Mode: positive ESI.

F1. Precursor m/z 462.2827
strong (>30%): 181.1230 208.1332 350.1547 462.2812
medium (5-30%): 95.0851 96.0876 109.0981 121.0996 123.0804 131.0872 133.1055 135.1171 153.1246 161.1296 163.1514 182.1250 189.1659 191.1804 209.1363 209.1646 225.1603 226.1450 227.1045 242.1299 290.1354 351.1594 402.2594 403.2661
Tentative composition C24H41NNaO6+. A better scan would help confirm this. RT 6.8 min.
Peak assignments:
462.2812 C24H41NNaO6+ (precursor)
402.2594 C22H37NNaO4+
290.1354 C14H21NNaO4+
227.1045 C13H16NaO2+
208.1332 C12H18NO2+
181.1230 C11H17O2+
153.1246 C8H18NaO+
135.1171 C10H15+
123.0804 C8H11O+
95.0851 C7H11+

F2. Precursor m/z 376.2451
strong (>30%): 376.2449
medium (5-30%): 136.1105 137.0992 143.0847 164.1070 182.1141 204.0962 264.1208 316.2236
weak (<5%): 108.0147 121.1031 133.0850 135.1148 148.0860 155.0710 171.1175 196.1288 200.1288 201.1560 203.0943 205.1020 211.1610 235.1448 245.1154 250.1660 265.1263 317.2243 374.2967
Tentative composition C20H35NNaO4+. RT 6.9 min.
Peak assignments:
376.2449 C20H35NNaO4+ (precursor)
316.2236 C18H31NNaO2+
264.1208 C12H19NNaO4+
245.1154 C13H18NaO3+
200.1288 C10H18NO3+
182.1141 C8H17NNaO2+
171.1175 C13H15+
164.1070 C10H14NO+
155.0710 C8H11O3+
143.0847 C11H11+
136.1105 C7H15NNa+

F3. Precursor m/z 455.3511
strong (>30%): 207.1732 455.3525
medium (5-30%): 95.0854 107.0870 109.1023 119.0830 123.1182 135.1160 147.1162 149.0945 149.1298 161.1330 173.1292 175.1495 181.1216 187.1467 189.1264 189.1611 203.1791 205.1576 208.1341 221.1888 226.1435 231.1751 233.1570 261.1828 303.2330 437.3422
Likely formula C30H46O3 ([M+H]+, ion C30H47O3+). RT 6.9 min.

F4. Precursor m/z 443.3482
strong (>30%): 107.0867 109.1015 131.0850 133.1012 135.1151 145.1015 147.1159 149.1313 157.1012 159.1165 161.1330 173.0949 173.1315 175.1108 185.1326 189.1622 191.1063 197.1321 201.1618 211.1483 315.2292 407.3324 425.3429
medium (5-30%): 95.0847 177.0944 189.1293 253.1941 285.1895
Fragments with one fitting formula: 173.1315 C13H17+, 161.1330 C12H17+, 159.1165 C12H15+, 157.1012 C12H13+, 147.1159 C11H15+, 145.1015 C11H13+, 133.1012 C10H13+, 131.0850 C10H11+, 109.1015 C8H13+, 95.0847 C7H11+. Formula: undetermined. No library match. RT 6.9 min.

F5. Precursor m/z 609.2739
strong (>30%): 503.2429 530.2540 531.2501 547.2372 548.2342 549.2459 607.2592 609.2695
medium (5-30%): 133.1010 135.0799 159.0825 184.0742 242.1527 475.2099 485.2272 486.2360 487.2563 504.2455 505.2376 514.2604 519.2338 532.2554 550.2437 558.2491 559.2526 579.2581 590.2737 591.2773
Fragments with one fitting formula: 133.1010 C10H13+. Formula: undetermined. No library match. RT 7.1 min.

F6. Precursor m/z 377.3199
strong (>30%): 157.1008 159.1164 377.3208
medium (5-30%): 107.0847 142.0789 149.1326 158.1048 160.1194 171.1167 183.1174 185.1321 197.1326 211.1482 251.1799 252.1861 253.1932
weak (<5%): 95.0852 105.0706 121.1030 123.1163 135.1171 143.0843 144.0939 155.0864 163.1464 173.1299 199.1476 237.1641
Tentative composition C28H41+. RT 7.2 min.
Peak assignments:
377.3208 C28H41+ (precursor)
251.1799 C19H23+
237.1641 C18H21+
211.1482 C16H19+
197.1326 C15H17+
185.1321 C14H17+
183.1174 C14H15+
171.1167 C13H15+
159.1164 C12H15+
157.1008 C12H13+
149.1326 C11H17+
135.1171 C10H15+
107.0847 C8H11+

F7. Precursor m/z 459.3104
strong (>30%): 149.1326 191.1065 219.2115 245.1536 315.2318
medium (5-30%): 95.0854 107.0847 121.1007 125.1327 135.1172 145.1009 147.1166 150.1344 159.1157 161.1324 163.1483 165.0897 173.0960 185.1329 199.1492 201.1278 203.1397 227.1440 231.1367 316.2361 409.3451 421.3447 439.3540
Likely formula C28H42O5 ([M+H]+, ion C28H43O5+). RT 7.3 min.
Possible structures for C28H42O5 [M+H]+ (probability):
Chaxine B, CC(C)C(C)C=CC(C)C1CCC2C(=CC(=O)OC3(C)CCC(O)CC3=O)C(=O)CCC21C (19%)
something else (81%)
Peak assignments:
315.2318 C21H31O2+
245.1536 C16H21O2+
231.1367 C15H19O2+
227.1440 C16H19O+
219.2115 C16H27+
201.1278 C14H17O+
191.1065 C12H15O2+
185.1329 C14H17+
173.0960 C12H13O+
163.1483 C12H19+
161.1324 C12H17+
159.1157 C12H15+
149.1326 C11H17+
147.1166 C11H15+
145.1009 C11H13+
135.1172 C10H15+
125.1327 C9H17+
121.1007 C9H13+
107.0847 C8H11+
95.0854 C7H11+

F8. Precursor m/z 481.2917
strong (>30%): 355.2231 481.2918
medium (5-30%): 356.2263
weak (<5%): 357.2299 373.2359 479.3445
Likely formula C28H42O5 ([M+Na]+, ion C28H42NaO5+). Class: Prenol lipids. RT 7.3 min.
Possible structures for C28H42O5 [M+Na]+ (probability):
Chaxine B, CC(C)C(C)C=CC(C)C1CCC2C(=CC(=O)OC3(C)CCC(O)CC3=O)C(=O)CCC21C (30%)
CC(C)C(C)C=CC(C)C1CCC2C(=CC(=O)OC3CCC(C)(O)C(=O)C3)C(=O)CCC21C (5%)
something else (65%)
Peak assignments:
481.2918 C28H42NaO5+ (precursor)
355.2231 C21H32NaO3+

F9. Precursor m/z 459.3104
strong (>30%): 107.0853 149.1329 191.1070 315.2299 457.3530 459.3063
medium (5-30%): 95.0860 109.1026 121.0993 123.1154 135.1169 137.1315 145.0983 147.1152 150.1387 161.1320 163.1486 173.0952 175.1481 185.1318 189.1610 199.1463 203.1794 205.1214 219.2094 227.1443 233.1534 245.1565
Fragments with one fitting formula: 163.1486 C12H19+, 161.1320 C12H17+, 149.1329 C11H17+, 135.1169 C10H15+, 107.0853 C8H11+, 95.0860 C7H11+. Formula: undetermined. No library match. RT 7.3 min.

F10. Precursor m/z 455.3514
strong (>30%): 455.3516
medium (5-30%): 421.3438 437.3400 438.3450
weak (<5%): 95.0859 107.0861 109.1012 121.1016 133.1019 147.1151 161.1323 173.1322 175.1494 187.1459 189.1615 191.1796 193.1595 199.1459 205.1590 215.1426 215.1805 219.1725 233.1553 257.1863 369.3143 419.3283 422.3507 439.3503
Likely formula C30H46O3 ([M+H]+, ion C30H47O3+). A better scan would help confirm this. RT 7.4 min.
Peak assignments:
455.3516 C30H47O3+ (precursor)
437.3400 C30H45O2+
419.3283 C30H43O+
369.3143 C26H41O+
215.1426 C15H19O+
205.1590 C14H21O+
193.1595 C13H21O+
191.1796 C14H23+
173.1322 C13H17+
161.1323 C12H17+
133.1019 C10H13+
121.1016 C9H13+
109.1012 C8H13+
107.0861 C8H11+
95.0859 C7H11+

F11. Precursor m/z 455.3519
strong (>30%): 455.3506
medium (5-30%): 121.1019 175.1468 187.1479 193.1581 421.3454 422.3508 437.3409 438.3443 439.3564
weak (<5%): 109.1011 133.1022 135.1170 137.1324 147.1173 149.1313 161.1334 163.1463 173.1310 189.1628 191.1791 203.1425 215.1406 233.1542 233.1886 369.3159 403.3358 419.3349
Likely formula C30H46O3 ([M+H]+, ion C30H47O3+). RT 7.4 min.

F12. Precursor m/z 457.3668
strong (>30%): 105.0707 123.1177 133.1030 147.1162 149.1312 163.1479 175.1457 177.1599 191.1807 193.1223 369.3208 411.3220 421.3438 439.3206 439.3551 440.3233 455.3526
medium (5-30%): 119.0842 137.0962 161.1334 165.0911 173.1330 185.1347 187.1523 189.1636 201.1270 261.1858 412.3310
Ion formula C30H49O3+; adduct and structure open. RT 7.4 min.

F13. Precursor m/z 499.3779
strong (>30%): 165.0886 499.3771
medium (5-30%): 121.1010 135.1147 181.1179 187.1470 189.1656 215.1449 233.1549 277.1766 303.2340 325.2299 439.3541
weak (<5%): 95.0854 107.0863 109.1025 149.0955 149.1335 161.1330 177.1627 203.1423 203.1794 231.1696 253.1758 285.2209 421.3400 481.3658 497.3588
Tentative composition C32H51O4+. A better scan would help confirm this. RT 7.5 min.

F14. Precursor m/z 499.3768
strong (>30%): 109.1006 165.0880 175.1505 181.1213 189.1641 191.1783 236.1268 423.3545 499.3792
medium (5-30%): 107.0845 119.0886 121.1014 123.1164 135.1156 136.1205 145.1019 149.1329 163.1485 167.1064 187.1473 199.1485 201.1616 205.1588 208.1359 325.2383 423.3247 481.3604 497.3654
Ion formula C32H51O4+; adduct and structure open. RT 7.5 min.

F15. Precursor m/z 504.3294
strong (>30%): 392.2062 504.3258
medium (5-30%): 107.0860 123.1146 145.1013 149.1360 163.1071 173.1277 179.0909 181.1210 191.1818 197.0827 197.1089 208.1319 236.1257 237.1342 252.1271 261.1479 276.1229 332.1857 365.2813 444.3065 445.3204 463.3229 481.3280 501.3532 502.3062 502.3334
Fragments with one fitting formula: 163.1071 C6H15N2O3+, 145.1013 C11H13+, 107.0860 C8H11+. Formula: undetermined. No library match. RT 7.5 min.

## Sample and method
Species: Atta texana
Mass spectrometer: maXis
Sample: extract: dichloromethane-methanol (2:1); method: C18 reversed phase LC, maXis Q-TOF, ESI positive; material: fungus garden; setting: fungus garden layer C
Study: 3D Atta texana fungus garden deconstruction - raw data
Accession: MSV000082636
